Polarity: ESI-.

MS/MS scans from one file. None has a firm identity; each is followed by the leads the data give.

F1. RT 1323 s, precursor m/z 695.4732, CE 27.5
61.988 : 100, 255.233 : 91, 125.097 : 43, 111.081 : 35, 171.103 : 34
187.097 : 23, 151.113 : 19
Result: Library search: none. No formula scored well.

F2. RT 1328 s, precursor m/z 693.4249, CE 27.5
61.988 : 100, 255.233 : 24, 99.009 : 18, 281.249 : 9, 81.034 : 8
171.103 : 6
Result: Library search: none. Ranked ion formulas (unconfirmed): C37H62N2O8P- (score 0.27, explains 100%).

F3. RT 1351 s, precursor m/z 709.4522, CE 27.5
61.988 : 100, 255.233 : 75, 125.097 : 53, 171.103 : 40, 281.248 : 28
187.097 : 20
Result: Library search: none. No formula scored well.

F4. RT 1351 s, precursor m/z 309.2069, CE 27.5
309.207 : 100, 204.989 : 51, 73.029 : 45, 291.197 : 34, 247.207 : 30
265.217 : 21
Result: C18H29O4-; most likely C18H30O4 as [M-H]-. No structure assigned.

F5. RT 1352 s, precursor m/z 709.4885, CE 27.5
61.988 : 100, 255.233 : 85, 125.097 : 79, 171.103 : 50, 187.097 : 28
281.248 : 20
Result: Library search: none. No formula scored well.

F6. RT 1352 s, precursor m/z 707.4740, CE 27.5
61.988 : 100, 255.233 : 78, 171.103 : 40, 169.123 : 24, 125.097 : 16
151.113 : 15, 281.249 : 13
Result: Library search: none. No formula scored well.

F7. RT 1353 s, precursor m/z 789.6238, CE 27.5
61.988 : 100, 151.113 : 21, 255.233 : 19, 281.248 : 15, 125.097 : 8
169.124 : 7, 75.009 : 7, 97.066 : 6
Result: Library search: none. No formula scored well.

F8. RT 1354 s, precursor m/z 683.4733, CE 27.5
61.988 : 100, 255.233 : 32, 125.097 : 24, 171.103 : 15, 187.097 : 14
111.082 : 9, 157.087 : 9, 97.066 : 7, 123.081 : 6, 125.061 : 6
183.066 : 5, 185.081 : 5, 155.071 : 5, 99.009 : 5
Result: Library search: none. No formula scored well.

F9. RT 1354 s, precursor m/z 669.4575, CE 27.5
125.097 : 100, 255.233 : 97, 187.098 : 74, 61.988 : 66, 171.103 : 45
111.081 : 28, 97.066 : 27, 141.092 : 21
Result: Ion formula probably C37H65O10-.

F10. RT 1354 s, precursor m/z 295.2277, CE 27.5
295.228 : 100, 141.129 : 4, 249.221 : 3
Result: Ion formula C18H31O3-; adduct and structure open. Likely class: Fatty Acyls.

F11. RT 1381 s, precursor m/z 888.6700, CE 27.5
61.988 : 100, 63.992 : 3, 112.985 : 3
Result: Ion formula probably C49H95NO10P-.

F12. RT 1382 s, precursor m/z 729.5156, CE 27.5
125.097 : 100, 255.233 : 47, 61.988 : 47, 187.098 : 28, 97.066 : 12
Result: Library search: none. No formula scored well.

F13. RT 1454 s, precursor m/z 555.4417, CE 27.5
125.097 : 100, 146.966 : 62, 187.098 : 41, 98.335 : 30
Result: Ion formula probably C36H59O4-.
Chance of each structure for C36H60O4 [M-H]-: CC(C)CCCC(C)C1CCC2C3CC=C4CC(OC(=O)CCCCCCCC(=O)O)CCC4(C)C3CCC12C (43%); not listed (57%)

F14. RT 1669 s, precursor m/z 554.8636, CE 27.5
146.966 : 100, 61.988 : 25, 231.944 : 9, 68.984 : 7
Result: Reads as inorganic or metal-containing ion.

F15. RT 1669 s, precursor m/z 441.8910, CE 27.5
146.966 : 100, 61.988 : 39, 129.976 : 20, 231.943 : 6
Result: Reads as inorganic or metal-containing ion.

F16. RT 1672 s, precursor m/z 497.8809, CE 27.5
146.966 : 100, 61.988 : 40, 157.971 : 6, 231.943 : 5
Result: Reads as inorganic or metal-containing ion.
